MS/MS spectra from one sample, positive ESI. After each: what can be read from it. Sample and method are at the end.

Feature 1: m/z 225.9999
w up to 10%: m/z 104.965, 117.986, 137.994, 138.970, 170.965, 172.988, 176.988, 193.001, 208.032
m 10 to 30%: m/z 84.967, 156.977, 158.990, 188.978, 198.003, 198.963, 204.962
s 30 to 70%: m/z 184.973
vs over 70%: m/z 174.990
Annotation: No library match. Candidate ion formulas, none certain: C9H8NO2S2+ 0.30. Eluted at 1.7 min.

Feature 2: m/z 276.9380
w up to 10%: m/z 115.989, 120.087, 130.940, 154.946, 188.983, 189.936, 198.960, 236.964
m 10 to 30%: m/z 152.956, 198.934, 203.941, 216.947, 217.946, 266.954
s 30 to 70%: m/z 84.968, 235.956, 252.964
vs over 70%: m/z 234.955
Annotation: Likely inorganic or metal-containing ion. A better scan would help confirm this. Estimated probability 0.78. Eluted at 1.7 min.

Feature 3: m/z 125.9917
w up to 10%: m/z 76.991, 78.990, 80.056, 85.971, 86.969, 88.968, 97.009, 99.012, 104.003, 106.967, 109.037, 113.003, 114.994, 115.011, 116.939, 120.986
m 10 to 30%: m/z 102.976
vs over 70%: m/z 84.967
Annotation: Likely inorganic or metal-containing ion. Estimated probability 0.80. Eluted at 1.7 min.

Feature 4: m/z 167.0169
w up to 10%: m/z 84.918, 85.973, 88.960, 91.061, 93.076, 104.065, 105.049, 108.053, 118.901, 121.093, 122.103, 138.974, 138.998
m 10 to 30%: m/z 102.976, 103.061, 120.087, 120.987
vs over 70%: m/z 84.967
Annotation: Likely inorganic or metal-containing ion. A better scan would help confirm this. Estimated probability 0.76. Eluted at 1.7 min.

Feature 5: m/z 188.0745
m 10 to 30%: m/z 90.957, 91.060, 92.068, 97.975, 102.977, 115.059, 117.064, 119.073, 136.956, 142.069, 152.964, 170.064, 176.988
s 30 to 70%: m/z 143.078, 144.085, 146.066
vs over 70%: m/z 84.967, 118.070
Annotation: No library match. Formula: undetermined. Losses from the precursor: H2O to 170.064, C2H2O to 146.066, CO2 to 144.085, CH2O2 to 142.069. Eluted at 1.7 min.

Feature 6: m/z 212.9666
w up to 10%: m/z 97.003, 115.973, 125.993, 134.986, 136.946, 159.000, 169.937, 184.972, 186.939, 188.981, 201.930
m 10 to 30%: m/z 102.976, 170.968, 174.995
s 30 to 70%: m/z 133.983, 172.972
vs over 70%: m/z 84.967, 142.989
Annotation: Likely inorganic or metal-containing ion. Estimated probability 0.80. Eluted at 1.8 min.

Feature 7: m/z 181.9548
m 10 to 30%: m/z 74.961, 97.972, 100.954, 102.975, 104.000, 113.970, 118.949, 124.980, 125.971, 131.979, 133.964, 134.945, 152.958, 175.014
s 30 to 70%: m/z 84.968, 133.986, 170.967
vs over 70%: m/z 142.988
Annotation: Likely inorganic or metal-containing ion. A better scan would help confirm this. Estimated probability 0.78. Eluted at 1.8 min.

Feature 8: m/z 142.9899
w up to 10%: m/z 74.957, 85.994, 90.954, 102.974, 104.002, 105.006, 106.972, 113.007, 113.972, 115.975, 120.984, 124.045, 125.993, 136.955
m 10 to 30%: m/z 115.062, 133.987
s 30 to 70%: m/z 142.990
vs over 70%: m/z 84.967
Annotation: Likely inorganic or metal-containing ion. Estimated probability 0.80. Eluted at 1.9 min.

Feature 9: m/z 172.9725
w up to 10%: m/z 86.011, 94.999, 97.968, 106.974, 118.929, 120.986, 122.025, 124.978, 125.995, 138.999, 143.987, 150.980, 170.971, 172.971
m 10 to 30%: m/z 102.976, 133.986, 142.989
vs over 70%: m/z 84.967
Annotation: Likely inorganic or metal-containing ion. Estimated probability 0.80. Eluted at 1.9 min.

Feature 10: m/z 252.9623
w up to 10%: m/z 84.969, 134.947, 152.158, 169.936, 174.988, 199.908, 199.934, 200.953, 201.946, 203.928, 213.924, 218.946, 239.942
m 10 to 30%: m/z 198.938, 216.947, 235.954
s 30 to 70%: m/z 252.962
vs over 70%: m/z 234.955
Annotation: Likely inorganic or metal-containing ion. Estimated probability 0.80. Eluted at 1.9 min.

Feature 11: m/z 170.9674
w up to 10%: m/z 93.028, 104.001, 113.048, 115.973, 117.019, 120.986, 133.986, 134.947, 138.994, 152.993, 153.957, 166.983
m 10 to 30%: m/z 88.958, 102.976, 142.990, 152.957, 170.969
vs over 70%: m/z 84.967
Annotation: Likely inorganic or metal-containing ion. Estimated probability 0.80. Eluted at 2.0 min.

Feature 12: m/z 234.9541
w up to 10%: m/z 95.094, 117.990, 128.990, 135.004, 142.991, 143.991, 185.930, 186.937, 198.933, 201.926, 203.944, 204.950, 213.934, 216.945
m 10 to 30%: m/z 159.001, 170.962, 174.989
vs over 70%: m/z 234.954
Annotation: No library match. Formula: undetermined. Losses from the precursor: H2O to 216.945, 2 H2O to 198.933. Eluted at 2.0 min.

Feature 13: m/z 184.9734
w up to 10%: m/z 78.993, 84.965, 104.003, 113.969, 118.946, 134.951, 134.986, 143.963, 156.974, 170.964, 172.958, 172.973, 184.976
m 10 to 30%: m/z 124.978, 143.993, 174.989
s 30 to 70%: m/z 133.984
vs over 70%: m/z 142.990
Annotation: Likely inorganic or metal-containing ion. Estimated probability 0.80. Eluted at 2.0 min.

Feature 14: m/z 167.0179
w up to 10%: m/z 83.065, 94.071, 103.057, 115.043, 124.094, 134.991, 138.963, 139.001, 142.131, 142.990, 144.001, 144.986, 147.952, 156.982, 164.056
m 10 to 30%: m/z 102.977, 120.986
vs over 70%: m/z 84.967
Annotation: Likely inorganic or metal-containing ion. Estimated probability 0.80. Eluted at 2.1 min.

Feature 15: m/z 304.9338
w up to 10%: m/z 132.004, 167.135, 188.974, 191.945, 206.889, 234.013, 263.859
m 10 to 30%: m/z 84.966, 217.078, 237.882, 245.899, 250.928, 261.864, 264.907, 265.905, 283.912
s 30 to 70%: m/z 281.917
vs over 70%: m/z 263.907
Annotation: Likely inorganic or metal-containing ion. A better scan would help confirm this. Estimated probability 0.78. Eluted at 2.1 min.

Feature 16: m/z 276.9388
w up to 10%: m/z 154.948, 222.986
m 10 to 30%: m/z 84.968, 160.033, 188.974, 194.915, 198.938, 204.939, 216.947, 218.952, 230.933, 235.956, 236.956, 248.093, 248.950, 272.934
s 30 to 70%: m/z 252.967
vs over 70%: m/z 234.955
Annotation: Likely inorganic or metal-containing ion. A better scan would help confirm this. Estimated probability 0.73. Eluted at 2.2 min.

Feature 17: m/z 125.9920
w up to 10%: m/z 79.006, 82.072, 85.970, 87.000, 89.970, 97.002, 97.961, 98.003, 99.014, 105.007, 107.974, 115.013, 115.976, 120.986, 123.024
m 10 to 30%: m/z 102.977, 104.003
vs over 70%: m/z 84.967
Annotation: Likely inorganic or metal-containing ion. Estimated probability 0.80. Eluted at 2.2 min.

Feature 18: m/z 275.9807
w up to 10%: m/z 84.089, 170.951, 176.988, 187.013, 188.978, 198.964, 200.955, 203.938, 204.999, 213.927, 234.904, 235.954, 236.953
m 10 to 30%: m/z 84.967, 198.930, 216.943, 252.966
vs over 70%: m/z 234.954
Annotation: Likely inorganic or metal-containing ion. A better scan would help confirm this. Estimated probability 0.76. Eluted at 2.2 min.

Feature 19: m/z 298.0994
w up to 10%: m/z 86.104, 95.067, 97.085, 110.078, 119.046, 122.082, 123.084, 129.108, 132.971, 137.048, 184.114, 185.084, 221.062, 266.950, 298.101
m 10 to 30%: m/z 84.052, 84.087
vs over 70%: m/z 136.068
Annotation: Ion formula probably C11H16N5O3S+. A better scan would help confirm this. Estimated probability 0.53. Eluted at 2.3 min.
Structure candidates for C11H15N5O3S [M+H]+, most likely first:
5'-methylthioadenosine, CSCC1OC(n2cnc3c(N)ncnc32)C(O)C1O: 10%
not listed: 90%

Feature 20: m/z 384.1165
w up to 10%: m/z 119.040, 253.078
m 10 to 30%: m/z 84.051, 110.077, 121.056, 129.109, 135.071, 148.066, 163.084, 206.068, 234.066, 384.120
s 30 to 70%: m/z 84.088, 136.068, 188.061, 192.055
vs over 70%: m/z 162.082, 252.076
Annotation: Tentatively S-N6-succinyladenosine, O=C(O)CC(Nc1ncnc2c1ncn2C1OC(CO)C(O)C1O)C(=O)O (C14H17N5O8, [M+H]+). Much of the strong signal is not assigned to this ion. Eluted at 2.3 min.

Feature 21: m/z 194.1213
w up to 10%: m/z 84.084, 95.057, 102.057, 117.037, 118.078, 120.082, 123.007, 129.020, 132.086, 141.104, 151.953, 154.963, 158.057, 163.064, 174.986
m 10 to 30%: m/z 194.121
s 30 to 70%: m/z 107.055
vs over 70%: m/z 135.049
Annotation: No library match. Formula: undetermined. Losses from the precursor: C3H9N to 135.049. Eluted at 2.3 min.

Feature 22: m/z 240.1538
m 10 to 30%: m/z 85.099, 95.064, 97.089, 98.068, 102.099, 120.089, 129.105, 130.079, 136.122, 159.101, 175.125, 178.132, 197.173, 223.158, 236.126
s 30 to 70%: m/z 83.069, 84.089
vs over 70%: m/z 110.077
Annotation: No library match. Formula: undetermined. Eluted at 2.3 min.

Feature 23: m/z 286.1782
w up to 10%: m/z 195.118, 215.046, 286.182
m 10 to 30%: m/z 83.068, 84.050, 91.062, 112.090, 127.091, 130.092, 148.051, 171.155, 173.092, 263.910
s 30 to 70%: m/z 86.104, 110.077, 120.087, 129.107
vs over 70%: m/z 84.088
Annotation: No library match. Formula: undetermined. Eluted at 2.3 min.

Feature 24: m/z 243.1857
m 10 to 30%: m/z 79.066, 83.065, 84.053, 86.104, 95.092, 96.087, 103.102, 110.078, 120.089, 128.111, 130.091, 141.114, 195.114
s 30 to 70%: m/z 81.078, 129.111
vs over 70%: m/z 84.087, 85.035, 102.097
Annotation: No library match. Formula: undetermined. Eluted at 2.3 min.

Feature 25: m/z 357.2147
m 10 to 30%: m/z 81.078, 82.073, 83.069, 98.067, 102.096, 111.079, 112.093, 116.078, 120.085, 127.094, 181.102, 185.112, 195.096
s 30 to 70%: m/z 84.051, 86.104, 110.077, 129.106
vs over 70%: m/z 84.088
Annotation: Ion formula probably C16H29N4O5+. The call may need more than this one scan. Much of the strong signal is not assigned to this ion. Eluted at 2.3 min.

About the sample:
Sample origin: Mus musculus
Acquired on: impact
Treatment: Leishmania major infection
Material: ear tissue, lesion site or matched center
Extract: aqueous (50% methanol)
Time: 8 weeks post-infection
Dataset: Leishmania major ear infection Apr 2017
